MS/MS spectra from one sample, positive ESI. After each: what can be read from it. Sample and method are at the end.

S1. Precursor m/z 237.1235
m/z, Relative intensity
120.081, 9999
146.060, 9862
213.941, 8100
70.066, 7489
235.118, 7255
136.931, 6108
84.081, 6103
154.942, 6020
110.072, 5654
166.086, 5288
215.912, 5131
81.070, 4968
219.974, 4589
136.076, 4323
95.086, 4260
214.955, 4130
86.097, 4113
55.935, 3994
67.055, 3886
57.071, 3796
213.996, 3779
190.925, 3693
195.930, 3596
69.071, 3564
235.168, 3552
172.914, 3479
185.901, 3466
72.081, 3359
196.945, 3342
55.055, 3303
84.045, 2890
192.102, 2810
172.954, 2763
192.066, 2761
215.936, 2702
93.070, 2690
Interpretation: Tentative composition C12H17N2O3+. (p = 0.78). It comes off at 0.7 min.
Candidates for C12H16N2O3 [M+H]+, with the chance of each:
Cyclobarbital, CCC1(C2=CCCCC2)C(=O)NC(=O)NC1=O: 0.38
other: 0.62
Fragment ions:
192.102 C11H14NO2+ (loss of CH3NO)
192.066 C10H10NO3+ (loss of C2H7N)
166.086 C9H12NO2+ (loss of C3H5NO)
146.060 C9H8NO+ (loss of C3H9NO2)
136.076 C8H10NO+ (loss of C4H7NO2)
120.081 C8H10N+ (loss of C4H7NO3)
95.086 C7H11+ (loss of C5H6N2O3)
93.070 C7H9+ (loss of C5H8N2O3)
86.097 C5H12N+ (loss of C7H5NO3)
84.081 C5H10N+ (loss of C7H7NO3)
84.045 C4H6NO+ (loss of C8H11NO2)
81.070 C6H9+ (loss of C6H8N2O3)
72.081 C4H10N+ (loss of C8H7NO3)
70.066 C4H8N+ (loss of C8H9NO3)
69.071 C5H9+ (loss of C7H8N2O3)
67.055 C5H7+ (loss of C7H10N2O3)
57.071 C4H9+ (loss of C8H8N2O3)
55.055 C4H7+ (loss of C8H10N2O3)

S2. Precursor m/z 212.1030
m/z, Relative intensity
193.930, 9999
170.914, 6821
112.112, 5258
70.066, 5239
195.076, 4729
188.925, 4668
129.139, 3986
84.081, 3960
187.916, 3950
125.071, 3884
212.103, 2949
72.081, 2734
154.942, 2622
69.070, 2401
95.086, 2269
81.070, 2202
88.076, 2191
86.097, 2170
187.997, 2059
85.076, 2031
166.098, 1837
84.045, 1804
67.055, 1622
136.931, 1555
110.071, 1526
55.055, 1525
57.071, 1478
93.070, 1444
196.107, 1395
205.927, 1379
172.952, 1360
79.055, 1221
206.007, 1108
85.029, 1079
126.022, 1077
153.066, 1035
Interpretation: Tentative composition C9H14N3O3+. This spectrum alone may not be enough to confirm it. (p = 0.76). It comes off at 0.5 min.
Fragment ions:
212.103 C9H14N3O3+ (precursor)
195.076 C9H11N2O3+ (loss of NH3)
166.098 C8H12N3O+ (loss of CH2O2)
153.066 C7H9N2O2+ (loss of C2H5NO)
125.071 C6H9N2O+ (loss of C3H5NO2)
112.112 C7H14N+ (loss of C2N2O3)
110.071 C5H8N3+ (loss of C4H6O3)
95.086 C7H11+ (loss of C2H3N3O3)
93.070 C7H9+ (loss of C2H5N3O3)
88.076 C4H10NO+ (loss of C5H4N2O2)
86.097 C5H12N+ (loss of C4H2N2O3)
85.076 C4H9N2+ (loss of C5H5NO3)
85.029 C4H5O2+ (loss of C5H9N3O)
84.081 C5H10N+ (loss of C4H4N2O3)
84.045 C4H6NO+ (loss of C5H8N2O2)
81.070 C6H9+ (loss of C3H5N3O3)
79.055 C6H7+ (loss of C3H7N3O3)
72.081 C4H10N+ (loss of C5H4N2O3)
70.066 C4H8N+ (loss of C5H6N2O3)
69.070 C5H9+ (loss of C4H5N3O3)
67.055 C5H7+ (loss of C4H7N3O3)
57.071 C4H9+ (loss of C5H5N3O3)
55.055 C4H7+ (loss of C5H7N3O3)

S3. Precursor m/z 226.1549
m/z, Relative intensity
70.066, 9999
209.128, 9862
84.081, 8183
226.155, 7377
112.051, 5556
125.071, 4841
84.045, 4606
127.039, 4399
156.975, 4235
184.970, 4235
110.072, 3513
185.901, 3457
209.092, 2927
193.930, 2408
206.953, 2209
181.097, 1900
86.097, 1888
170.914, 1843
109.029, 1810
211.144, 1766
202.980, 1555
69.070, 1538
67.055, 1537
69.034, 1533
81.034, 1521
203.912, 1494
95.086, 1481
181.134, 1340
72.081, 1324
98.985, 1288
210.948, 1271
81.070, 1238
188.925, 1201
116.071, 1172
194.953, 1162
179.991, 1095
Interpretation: Tentative composition C11H20N3O2+. (p = 0.89). It comes off at 0.4 min.
Fragment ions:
226.155 C11H20N3O2+ (precursor)
209.128 C11H17N2O2+ (loss of NH3)
181.134 C10H17N2O+ (loss of CH3NO)
181.097 C9H13N2O2+ (loss of C2H7N)
125.071 C6H9N2O+ (loss of C5H11NO)
116.071 C5H10NO2+ (loss of C6H10N2)
112.051 C4H6N3O+ (loss of C7H14O)
110.072 C5H8N3+ (loss of C6H12O2)
109.029 C6H5O2+ (loss of C5H15N3)
95.086 C7H11+ (loss of C4H9N3O2)
86.097 C5H12N+ (loss of C6H8N2O2)
84.081 C5H10N+ (loss of C6H10N2O2)
84.045 C4H6NO+ (loss of C7H14N2O)
81.070 C6H9+ (loss of C5H11N3O2)
81.034 C5H5O+ (loss of C6H15N3O)
72.081 C4H10N+ (loss of C7H10N2O2)
70.066 C4H8N+ (loss of C7H12N2O2)
69.070 C5H9+ (loss of C6H11N3O2)
69.034 C4H5O+ (loss of C7H15N3O)
67.055 C5H7+ (loss of C6H13N3O2)

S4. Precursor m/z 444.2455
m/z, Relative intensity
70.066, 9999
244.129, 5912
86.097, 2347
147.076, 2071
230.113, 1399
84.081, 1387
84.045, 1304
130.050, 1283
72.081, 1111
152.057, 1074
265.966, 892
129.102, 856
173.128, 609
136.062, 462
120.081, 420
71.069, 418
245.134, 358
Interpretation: Fragments with one fitting formula: 147.076 C5H11N2O3+, 130.050 C5H8NO3+, 86.097 C5H12N+, 84.081 C5H10N+, 84.045 C4H6NO+, 72.081 C4H10N+, 70.066 C4H8N+. Commonly read as 86.097 (leucine or isoleucine immonium), 70.066 (proline immonium), though other structures fit. No confident formula. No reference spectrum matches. It comes off at 0.6 min.

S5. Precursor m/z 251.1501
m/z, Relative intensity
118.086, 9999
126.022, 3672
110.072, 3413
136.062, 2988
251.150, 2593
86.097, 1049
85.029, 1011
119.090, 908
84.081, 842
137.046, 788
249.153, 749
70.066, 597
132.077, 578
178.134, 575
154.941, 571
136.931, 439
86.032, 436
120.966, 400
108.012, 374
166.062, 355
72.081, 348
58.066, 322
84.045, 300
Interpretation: Tentative composition C12H19N4O2+. This spectrum alone may not be enough to confirm it. (p = 0.75). It comes off at 0.4 min.
Fragment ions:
251.150 C12H19N4O2+ (precursor)
178.134 C10H16N3+ (loss of C2H3NO2)
137.046 C5H5N4O+ (loss of C7H14O)
132.077 C4H10N3O2+ (loss of C8H9N)
118.086 C5H12NO2+ (loss of C7H7N3)
110.072 C5H8N3+ (loss of C7H11NO2)
86.097 C5H12N+ (loss of C7H7N3O2)
85.029 C4H5O2+ (loss of C8H14N4)
84.081 C5H10N+ (loss of C7H9N3O2)
70.066 C4H8N+ (loss of C8H11N3O2)

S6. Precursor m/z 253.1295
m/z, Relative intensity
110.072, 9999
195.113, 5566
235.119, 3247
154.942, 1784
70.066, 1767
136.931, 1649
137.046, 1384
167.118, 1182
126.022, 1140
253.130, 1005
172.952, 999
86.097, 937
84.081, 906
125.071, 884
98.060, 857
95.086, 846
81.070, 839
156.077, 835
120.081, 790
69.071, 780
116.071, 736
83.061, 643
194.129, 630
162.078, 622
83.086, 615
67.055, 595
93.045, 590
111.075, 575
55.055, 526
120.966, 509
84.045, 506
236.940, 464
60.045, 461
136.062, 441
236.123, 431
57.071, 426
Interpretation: Tentatively Histidylproline, NC(Cc1c[nH]cn1)C(=O)N1CCCC1C(=O)O or a related isomer (C11H16N4O3, [M+H]+). Likely class: Carboxylic acids and derivatives. (p = 0.54). It comes off at 0.6 min.
Candidates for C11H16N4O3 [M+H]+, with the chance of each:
Histidylproline, NC(Cc1c[nH]cn1)C(=O)N1CCCC1C(=O)O: 0.42
Pro-His, O=C(O)C(Cc1cnc[nH]1)NC(=O)C1CCCN1: 0.05
other: 0.53
Fragment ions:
253.130 C11H17N4O3+ (precursor)
235.119 C11H15N4O2+ (loss of H2O)
195.113 C10H15N2O2+ (loss of CH2N2O)
194.129 C10H16N3O+ (loss of CHNO2)
167.118 C9H15N2O+ (loss of C2H2N2O2)
156.077 C6H10N3O2+ (loss of C5H7NO)
137.046 C5H5N4O+ (loss of C6H12O2)
125.071 C6H9N2O+ (loss of C5H8N2O2)
120.081 C8H10N+ (loss of C3H7N3O3)
116.071 C5H10NO2+ (loss of C6H7N3O)
110.072 C5H8N3+ (loss of C6H9NO3)
98.060 C5H8NO+ (loss of C6H9N3O2)
95.086 C7H11+ (loss of C4H6N4O3)
93.045 C5H5N2+ (loss of C6H12N2O3)
86.097 C5H12N+ (loss of C6H5N3O3)
84.081 C5H10N+ (loss of C6H7N3O3)
84.045 C4H6NO+ (loss of C7H11N3O2)
83.086 C6H11+ (loss of C5H6N4O3)
83.061 C4H7N2+ (loss of C7H10N2O3)
81.070 C6H9+ (loss of C5H8N4O3)
70.066 C4H8N+ (loss of C7H9N3O3)
69.071 C5H9+ (loss of C6H8N4O3)
67.055 C5H7+ (loss of C6H10N4O3)
60.045 C2H6NO+ (loss of C9H11N3O2)
57.071 C4H9+ (loss of C7H8N4O3)
55.055 C4H7+ (loss of C7H10N4O3)

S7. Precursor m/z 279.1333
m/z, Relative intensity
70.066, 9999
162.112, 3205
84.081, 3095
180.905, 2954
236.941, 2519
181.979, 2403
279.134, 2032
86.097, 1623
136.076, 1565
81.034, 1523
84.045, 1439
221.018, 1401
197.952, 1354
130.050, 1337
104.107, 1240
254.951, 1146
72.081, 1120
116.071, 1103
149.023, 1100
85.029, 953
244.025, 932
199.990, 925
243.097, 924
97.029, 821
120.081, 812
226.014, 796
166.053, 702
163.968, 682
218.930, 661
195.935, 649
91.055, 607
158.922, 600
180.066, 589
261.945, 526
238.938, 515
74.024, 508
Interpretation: Fragments with one fitting formula: 130.050 C5H8NO3+, 120.081 C8H10N+, 116.071 C5H10NO2+, 104.107 C5H14NO+, 97.029 C5H5O2+, 91.055 C7H7+, 86.097 C5H12N+, 85.029 C4H5O2+, 84.081 C5H10N+, 84.045 C4H6NO+, 81.034 C5H5O+, 74.024 C2H4NO2+, 72.081 C4H10N+, 70.066 C4H8N+. Commonly read as 86.097 (leucine or isoleucine immonium), 84.081 (lysine or pipecolate immonium), 70.066 (proline immonium), though other structures fit. Formula candidates: C14H19N2O4+ (66% of fragment height). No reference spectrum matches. It comes off at 0.4 min.

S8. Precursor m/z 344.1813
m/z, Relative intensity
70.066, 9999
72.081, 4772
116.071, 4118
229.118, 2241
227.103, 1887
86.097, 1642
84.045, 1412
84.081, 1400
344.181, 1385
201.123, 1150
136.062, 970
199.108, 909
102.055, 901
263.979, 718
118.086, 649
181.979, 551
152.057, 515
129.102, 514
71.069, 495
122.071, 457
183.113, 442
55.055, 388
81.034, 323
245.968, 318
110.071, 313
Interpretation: Tentatively Glu-Val-Pro, CC(C)C(NC(=O)C(N)CCC(=O)O)C(=O)N1CCCC1C(=O)O or a related isomer (C15H25N3O6, [M+H]+). Likely class: Carboxylic acids and derivatives. (p = 0.55). It comes off at 0.6 min.
Candidates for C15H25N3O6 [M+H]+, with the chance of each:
Glu-Val-Pro, CC(C)C(NC(=O)C(N)CCC(=O)O)C(=O)N1CCCC1C(=O)O: 0.55
Val-Glu-Pro, CC(C)C(N)C(=O)NC(CCC(=O)O)C(=O)N1CCCC1C(=O)O: 0.04
Pro-Glu-Val, CC(C)C(NC(=O)C(CCC(=O)O)NC(=O)C1CCCN1)C(=O)O: 0.04
other: 0.37
Fragment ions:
344.181 C15H26N3O6+ (precursor)
229.118 C10H17N2O4+ (loss of C5H9NO2)
227.103 C10H15N2O4+ (loss of C5H11NO2)
201.123 C9H17N2O3+ (loss of C6H9NO3)
199.108 C9H15N2O3+ (loss of C6H11NO3)
183.113 C9H15N2O2+ (loss of C6H11NO4)
152.057 C4H10NO5+ (loss of C11H16N2O)
136.062 C4H10NO4+
129.102 C6H13N2O+
122.071 C6H8N3+
118.086 C5H12NO2+
116.071 C5H10NO2+
102.055 C4H8NO2+
86.097 C5H12N+
84.081 C5H10N+
84.045 C4H6NO+
72.081 C4H10N+
70.066 C4H8N+

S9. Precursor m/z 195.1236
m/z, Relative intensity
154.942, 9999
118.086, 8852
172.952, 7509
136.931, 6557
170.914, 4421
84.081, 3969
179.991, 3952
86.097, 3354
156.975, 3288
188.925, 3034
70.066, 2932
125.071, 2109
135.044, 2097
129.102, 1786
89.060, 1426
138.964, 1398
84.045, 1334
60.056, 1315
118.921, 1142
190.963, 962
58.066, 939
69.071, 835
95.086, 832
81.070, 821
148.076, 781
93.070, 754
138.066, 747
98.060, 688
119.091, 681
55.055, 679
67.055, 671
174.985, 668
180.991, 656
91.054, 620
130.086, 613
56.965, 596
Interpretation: Fragments with one fitting formula: 138.066 C6H8N3O+, 118.086 C5H12NO2+, 98.060 C5H8NO+, 89.060 C4H9O2+, 86.097 C5H12N+, 84.081 C5H10N+, 84.045 C4H6NO+, 70.066 C4H8N+, 58.066 C3H8N+. Commonly read as 86.097 (leucine or isoleucine immonium), 84.081 (lysine or pipecolate immonium), 70.066 (proline immonium), though other structures fit. No confident formula. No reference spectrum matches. It comes off at 0.4 min.

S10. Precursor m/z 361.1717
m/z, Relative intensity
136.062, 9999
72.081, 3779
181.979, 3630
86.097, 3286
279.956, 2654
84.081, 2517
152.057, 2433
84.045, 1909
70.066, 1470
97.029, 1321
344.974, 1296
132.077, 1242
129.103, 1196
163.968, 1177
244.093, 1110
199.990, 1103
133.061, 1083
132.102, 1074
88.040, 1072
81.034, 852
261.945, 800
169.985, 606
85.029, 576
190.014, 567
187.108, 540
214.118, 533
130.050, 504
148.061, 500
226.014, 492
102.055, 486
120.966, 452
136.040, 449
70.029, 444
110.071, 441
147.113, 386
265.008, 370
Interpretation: Likely formula C14H24N4O7 ([M+H]+, ion C14H25N4O7+). (p = 0.78). It comes off at 0.4 min.
Fragment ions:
244.093 C9H14N3O5+ (loss of C5H11NO2)
214.118 C9H16N3O3+ (loss of C5H9NO4)
187.108 C8H15N2O3+ (loss of C6H10N2O4)
152.057 C4H10NO5+
148.061 C5H10NO4+
136.062 C4H10NO4+
136.040 C7H6NO2+
133.061 C4H9N2O3+
132.102 C6H14NO2+
132.077 C4H10N3O2+
130.050 C5H8NO3+
129.103 C6H13N2O+
110.071 C5H8N3+
102.055 C4H8NO2+
97.029 C5H5O2+
88.040 C3H6NO2+
86.097 C5H12N+
85.029 C4H5O2+
84.081 C5H10N+
84.045 C4H6NO+
81.034 C5H5O+
72.081 C4H10N+
70.066 C4H8N+
70.029 C3H4NO+

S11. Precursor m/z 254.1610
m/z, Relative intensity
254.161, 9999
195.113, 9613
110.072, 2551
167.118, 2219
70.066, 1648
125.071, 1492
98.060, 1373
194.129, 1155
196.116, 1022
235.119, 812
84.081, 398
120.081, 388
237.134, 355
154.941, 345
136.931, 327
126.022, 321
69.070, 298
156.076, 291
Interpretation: Tentatively Verpacamide A, NC(N)=NCCCC1NC(=O)C2CCCN2C1=O or a related isomer (C11H19N5O2, [M+H]+). Likely class: Carboxylic acids and derivatives. (p = 0.64). It comes off at 0.5 min.
Candidates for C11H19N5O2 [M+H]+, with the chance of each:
Verpacamide A, NC(N)=NCCCC1NC(=O)C2CCCN2C1=O: 0.64
other: 0.36
Fragment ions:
254.161 C11H20N5O2+ (precursor)
195.113 C10H15N2O2+ (loss of CH5N3)
194.129 C10H16N3O+ (loss of CH4N2O)
167.118 C9H15N2O+ (loss of C2H5N3O)
125.071 C6H9N2O+ (loss of C5H11N3O)
120.081 C8H10N+ (loss of C3H10N4O2)
110.072 C5H8N3+ (loss of C6H12N2O2)
98.060 C5H8NO+ (loss of C6H12N4O)
84.081 C5H10N+ (loss of C6H10N4O2)
70.066 C4H8N+ (loss of C7H12N4O2)

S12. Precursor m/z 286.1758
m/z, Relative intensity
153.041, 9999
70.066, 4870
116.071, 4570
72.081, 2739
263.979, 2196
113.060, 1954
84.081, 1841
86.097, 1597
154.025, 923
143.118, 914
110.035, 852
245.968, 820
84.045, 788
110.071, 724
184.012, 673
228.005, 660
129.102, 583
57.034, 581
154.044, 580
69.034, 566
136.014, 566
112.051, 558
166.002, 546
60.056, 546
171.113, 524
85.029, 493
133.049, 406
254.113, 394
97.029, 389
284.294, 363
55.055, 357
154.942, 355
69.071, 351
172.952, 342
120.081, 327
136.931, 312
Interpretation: Likely formula C13H23N3O4 ([M+H]+, ion C13H24N3O4+). (p = 0.94). It comes off at 0.5 min.
Fragment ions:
171.113 C8H15N2O2+ (loss of C5H9NO2)
154.025 C5H4N3O3+ (loss of C8H20O)
143.118 C7H15N2O+ (loss of C6H9NO3)
133.049 C5H9O4+ (loss of C8H15N3)
129.102 C6H13N2O+ (loss of C7H11NO3)
116.071 C5H10NO2+ (loss of C8H14N2O2)
113.060 C6H9O2+ (loss of C7H15N3O2)
112.051 C4H6N3O+ (loss of C9H18O3)
110.071 C5H8N3+ (loss of C8H16O4)
110.035 C4H4N3O+ (loss of C9H20O3)
86.097 C5H12N+
85.029 C4H5O2+
84.081 C5H10N+
84.045 C4H6NO+
72.081 C4H10N+
70.066 C4H8N+
69.034 C4H5O+
57.034 C3H5O+

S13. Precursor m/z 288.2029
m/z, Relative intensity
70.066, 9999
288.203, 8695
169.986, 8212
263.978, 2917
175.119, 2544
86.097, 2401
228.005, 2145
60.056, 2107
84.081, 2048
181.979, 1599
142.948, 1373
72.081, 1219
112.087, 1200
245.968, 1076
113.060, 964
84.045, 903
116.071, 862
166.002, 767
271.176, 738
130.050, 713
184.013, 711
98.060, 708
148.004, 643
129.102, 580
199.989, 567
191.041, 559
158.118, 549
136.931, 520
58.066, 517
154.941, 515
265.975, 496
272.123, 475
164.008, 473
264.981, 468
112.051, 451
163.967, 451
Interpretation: Likely formula C12H25N5O3 ([M+H]+, ion C12H26N5O3+). Likely class: Carboxylic acids and derivatives. (p = 0.73). It comes off at 0.3 min.
Fragment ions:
288.203 C12H26N5O3+ (precursor)
175.119 C6H15N4O2+ (loss of C6H11NO)
158.118 C8H16NO2+ (loss of C4H10N4O)
130.050 C5H8NO3+ (loss of C7H18N4)
129.102 C6H13N2O+ (loss of C6H13N3O2)
116.071 C5H10NO2+ (loss of C7H16N4O)
113.060 C6H9O2+ (loss of C6H17N5O)
112.087 C5H10N3+ (loss of C7H16N2O3)
112.051 C4H6N3O+ (loss of C8H20N2O2)
98.060 C5H8NO+ (loss of C7H18N4O2)
86.097 C5H12N+
84.081 C5H10N+
84.045 C4H6NO+
72.081 C4H10N+
70.066 C4H8N+
58.066 C3H8N+

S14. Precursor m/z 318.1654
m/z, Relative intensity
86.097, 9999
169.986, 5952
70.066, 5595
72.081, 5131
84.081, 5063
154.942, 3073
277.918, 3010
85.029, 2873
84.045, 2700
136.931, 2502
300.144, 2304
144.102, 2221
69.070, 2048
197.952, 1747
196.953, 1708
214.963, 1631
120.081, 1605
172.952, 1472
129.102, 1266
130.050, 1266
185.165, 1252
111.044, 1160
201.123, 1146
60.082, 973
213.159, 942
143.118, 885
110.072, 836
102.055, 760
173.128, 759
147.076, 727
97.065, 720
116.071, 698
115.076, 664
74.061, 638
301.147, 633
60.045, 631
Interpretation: Likely formula C13H23N3O6 ([M+H]+, ion C13H24N3O6+). (p = 0.74). It comes off at 0.5 min.
Candidates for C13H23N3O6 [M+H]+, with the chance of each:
Leu-Gly-Glu, CC(C)CC(N)C(=O)NCC(=O)NC(CCC(=O)O)C(=O)O: 0.10
Ile-Gly-Glu, CCC(C)C(N)C(=O)NCC(=O)NC(CCC(=O)O)C(=O)O: 0.05
Gly-Leu-Glu, CC(C)CC(NC(=O)CN)C(=O)NC(CCC(=O)O)C(=O)O: 0.04
other: 0.81
Fragment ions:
201.123 C9H17N2O3+ (loss of C4H7NO3)
185.165 C10H21N2O+ (loss of C3H3NO5)
173.128 C8H17N2O2+ (loss of C5H7NO4)
147.076 C5H11N2O3+ (loss of C8H13NO3)
144.102 C7H14NO2+ (loss of C6H10N2O4)
143.118 C7H15N2O+ (loss of C6H9NO5)
130.050 C5H8NO3+ (loss of C8H16N2O3)
129.102 C6H13N2O+ (loss of C7H11NO5)
120.081 C8H10N+ (loss of C5H14N2O6)
116.071 C5H10NO2+
115.076 C6H11O2+
111.044 C6H7O2+
110.072 C5H8N3+
102.055 C4H8NO2+
97.065 C6H9O+
86.097 C5H12N+
85.029 C4H5O2+
84.081 C5H10N+
84.045 C4H6NO+
74.061 C3H8NO+
72.081 C4H10N+
70.066 C4H8N+
69.070 C5H9+
60.082 C3H10N+
60.045 C2H6NO+

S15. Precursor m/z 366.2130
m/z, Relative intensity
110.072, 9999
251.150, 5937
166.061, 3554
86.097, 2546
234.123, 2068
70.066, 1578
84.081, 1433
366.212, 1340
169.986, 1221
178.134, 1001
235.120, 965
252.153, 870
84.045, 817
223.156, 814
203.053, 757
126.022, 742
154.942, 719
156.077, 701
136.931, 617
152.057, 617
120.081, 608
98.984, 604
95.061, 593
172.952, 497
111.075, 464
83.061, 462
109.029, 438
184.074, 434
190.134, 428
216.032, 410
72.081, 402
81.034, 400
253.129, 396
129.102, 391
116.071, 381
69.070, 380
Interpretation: Tentatively CCC(C)C(N)C(=O)NC(Cc1cnc[nH]1)C(=O)N1CCCC1C(=O)O or a related isomer (C17H27N5O4, [M+H]+). (p = 0.52). It comes off at 0.4 min.
Candidates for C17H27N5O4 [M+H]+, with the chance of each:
CCC(C)C(N)C(=O)NC(Cc1cnc[nH]1)C(=O)N1CCCC1C(=O)O: 0.21
CC(C)CC(N)C(=O)NC(Cc1cnc[nH]1)C(=O)N1CCCC1C(=O)O: 0.04
other: 0.75
Fragment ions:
366.212 C17H28N5O4+ (precursor)
251.150 C12H19N4O2+ (loss of C5H9NO2)
235.120 C11H15N4O2+ (loss of C6H13NO2)
234.123 C12H16N3O2+ (loss of C5H12N2O2)
223.156 C11H19N4O+ (loss of C6H9NO3)
190.134 C11H16N3+ (loss of C6H12N2O4)
178.134 C10H16N3+ (loss of C7H12N2O4)
166.061 C7H8N3O2+
156.077 C6H10N3O2+
152.057 C5H6N5O+
120.081 C8H10N+
110.072 C5H8N3+
109.029 C6H5O2+
95.061 C5H7N2+
86.097 C5H12N+
84.081 C5H10N+
84.045 C4H6NO+
83.061 C4H7N2+
72.081 C4H10N+
70.066 C4H8N+

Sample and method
Organism: Mus musculus
Mass spectrometer: Q Exactive
This injection: extract: methanol-water (1:1); material: heart slices; method: C8 column, positive mode, Q Exactive; latitude and longitude as deposited: 35.19 N, 97.44 W
Project: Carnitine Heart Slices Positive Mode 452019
